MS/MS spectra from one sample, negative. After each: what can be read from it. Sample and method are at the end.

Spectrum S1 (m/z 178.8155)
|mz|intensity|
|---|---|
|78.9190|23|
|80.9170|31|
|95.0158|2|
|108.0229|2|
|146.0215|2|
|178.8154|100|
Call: Reads as inorganic or metal-containing ion. (p = 0.65). RT = 369 s CE 77.

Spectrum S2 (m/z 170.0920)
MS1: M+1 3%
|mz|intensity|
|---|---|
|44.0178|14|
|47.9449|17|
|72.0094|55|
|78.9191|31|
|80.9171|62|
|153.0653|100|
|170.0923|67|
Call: Losses from the precursor: NH3 to 153.0653. No formula scored well. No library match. RT = 370 s CE 77.

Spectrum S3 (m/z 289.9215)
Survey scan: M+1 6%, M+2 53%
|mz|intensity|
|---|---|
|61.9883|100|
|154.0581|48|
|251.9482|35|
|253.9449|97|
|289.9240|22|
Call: Reads as inorganic or metal-containing ion. A better scan would help confirm this. (p = 0.78). RT = 371 s CE 77.

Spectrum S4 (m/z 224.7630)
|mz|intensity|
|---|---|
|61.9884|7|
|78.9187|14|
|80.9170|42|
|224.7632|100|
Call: Reads as inorganic or metal-containing ion. (p = 0.80). RT = 372 s CE 77.

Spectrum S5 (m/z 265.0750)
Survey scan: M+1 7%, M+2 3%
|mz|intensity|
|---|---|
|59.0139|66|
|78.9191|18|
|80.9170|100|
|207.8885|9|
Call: Ion formula probably C10H17O6S-. A better scan would help confirm this. Some main peaks are unassigned, so the spectrum may be mixed. RT = 372 s CE 77.

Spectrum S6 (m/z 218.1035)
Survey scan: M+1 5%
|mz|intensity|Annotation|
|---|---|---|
|59.0139|7|C2H3O2- acetate or sugar cross-ring ion|
|71.0140|12|C3H3O2-|
|71.0505|22|C4H7O- (piece *C(C)(C)CO)|
|78.9190|46||
|80.9169|100||
|88.0406|99|C3H6NO2-|
|116.0718|8|C5H10NO2-|
|146.0824|64|C6H12NO3- (piece *NC(=O)C(O)C(C)(C)CO)|
|150.8215|6||
|218.1041|17|C9H16NO5- (precursor)|
Call: Likely pantothenic acid, CC(C)(CO)C(O)C(=O)NCCC(=O)O (C9H17NO5, [M-H]-). Likely class: Organooxygen compounds. (p = 0.75). RT = 372 s CE 77.
Ranked candidates for C9H17NO5 [M-H]-: 0.75 pantothenic acid, CC(C)(CO)C(O)C(=O)NCCC(=O)O | 0.06 CC(C)(CO)C(O)C(=O)OCCC(N)=O | 0.19 something else

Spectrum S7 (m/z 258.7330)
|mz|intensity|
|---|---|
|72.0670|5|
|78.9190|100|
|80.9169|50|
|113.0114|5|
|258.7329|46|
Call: Reads as inorganic or metal-containing ion. A better scan would help confirm this. (p = 0.78). RT = 372 s CE 77.

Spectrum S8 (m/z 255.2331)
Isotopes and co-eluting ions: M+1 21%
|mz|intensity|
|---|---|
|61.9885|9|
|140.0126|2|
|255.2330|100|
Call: The ion is C16H31O2-. A better scan would help confirm this. RT = 373 s CE 77.

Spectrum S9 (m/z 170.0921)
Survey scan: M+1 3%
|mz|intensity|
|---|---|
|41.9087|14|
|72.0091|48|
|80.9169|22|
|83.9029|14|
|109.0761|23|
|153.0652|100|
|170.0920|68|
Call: Losses from the precursor: NH3 to 153.0652. No formula scored well. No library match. RT = 374 s CE 77.

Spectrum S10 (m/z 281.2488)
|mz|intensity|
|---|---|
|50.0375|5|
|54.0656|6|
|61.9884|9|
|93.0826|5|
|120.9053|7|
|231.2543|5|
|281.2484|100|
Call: Ion formula probably C18H33O2-. The spectrum may be mixed. RT = 374 s CE 77.

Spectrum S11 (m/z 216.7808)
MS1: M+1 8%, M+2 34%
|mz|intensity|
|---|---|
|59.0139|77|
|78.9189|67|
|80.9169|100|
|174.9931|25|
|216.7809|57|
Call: Reads as inorganic or metal-containing ion. (p = 0.80). RT = 374 s CE 77.

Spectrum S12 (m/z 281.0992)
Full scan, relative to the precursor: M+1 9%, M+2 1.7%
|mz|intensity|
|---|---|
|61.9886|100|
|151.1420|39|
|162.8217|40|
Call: Ion formula probably C9H17N2O8-. (p = 0.71). RT = 374 s CE 77.

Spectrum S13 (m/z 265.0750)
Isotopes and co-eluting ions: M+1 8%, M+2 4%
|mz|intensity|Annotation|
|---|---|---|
|59.0140|100|C2H3O2-|
|92.8580|16||
|103.9189|13||
|179.8338|16||
Call: Ion formula probably C10H17O6S-. (p = 0.64). RT = 375 s CE 77.

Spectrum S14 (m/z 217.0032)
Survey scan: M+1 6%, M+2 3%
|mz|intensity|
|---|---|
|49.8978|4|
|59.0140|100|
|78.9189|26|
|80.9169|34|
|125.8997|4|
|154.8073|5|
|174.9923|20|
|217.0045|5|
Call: Losses from the precursor: C2H2O to 174.9923. No formula scored well. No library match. RT = 375 s CE 77.

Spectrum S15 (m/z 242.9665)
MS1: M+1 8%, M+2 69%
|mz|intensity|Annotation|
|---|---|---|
|59.0139|100|C2H3O2-|
|84.9623|6||
|95.0415|6||
|130.0630|6||
Call: Ion formula probably C9H8BrO3-. (p = 0.62). RT = 376 s CE 77.
Ranked candidates for C9H9BrO3 [M-H]-: 0.20 (3-bromo-4-hydroxyphenyl)methyl acetate, CC(=O)OCc1ccc(O)c(Br)c1 | 0.80 something else

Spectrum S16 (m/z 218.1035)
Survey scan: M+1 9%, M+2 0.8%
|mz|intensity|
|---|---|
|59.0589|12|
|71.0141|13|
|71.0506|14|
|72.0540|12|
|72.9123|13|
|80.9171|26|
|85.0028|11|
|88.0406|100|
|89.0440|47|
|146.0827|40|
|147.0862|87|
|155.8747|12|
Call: Likely pantothenic acid, CC(C)(CO)C(O)C(=O)NCCC(=O)O (C9H17NO5, [M-H]-). Some main peaks are unassigned, so the spectrum may be mixed. RT = 377 s CE 77.

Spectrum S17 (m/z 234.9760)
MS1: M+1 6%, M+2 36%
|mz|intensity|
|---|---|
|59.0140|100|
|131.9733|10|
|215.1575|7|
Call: Reads as inorganic or metal-containing ion. A better scan would help confirm this. (p = 0.78). RT = 377 s CE 77.

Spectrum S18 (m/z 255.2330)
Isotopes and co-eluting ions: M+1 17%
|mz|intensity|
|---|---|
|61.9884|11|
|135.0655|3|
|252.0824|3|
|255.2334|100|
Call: The ion is C16H31O2-. RT = 377 s CE 77.

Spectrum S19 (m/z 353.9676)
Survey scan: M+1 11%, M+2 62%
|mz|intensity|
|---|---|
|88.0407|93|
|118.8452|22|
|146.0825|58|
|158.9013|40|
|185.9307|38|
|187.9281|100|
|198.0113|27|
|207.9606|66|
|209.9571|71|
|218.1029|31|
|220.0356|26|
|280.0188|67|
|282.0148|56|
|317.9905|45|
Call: Losses from the precursor: HCl to 317.9905. No formula scored well. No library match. RT = 377 s CE 77.

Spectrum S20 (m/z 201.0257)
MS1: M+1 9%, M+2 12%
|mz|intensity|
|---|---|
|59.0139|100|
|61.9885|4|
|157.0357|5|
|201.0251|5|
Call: Candidate ion formulas, none certain: C5H13O4S2- (score 0.18, explains 57%). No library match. RT = 378 s CE 77.

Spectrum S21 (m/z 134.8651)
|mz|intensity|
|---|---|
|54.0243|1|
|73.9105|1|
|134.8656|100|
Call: Reads as inorganic or metal-containing ion. A better scan would help confirm this. (p = 0.78). RT = 378 s CE 77.

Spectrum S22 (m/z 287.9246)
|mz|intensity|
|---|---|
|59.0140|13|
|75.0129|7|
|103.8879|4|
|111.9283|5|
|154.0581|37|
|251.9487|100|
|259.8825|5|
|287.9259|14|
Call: Losses from the precursor: HCl to 251.9487. No formula scored well. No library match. RT = 378 s CE 77.

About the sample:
Organism: Escherichia coli
Acquired on: Thermo Orbitrap Exploris 240
Preparation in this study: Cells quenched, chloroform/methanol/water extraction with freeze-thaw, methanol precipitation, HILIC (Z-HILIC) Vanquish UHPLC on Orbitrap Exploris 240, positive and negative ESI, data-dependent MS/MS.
Sample metadata: strain: clinical isolate; material: bacterial cell pellet; time: 2 h; treatment: untreated growth control; sample source: E coli bacteria medium supernatant
Study: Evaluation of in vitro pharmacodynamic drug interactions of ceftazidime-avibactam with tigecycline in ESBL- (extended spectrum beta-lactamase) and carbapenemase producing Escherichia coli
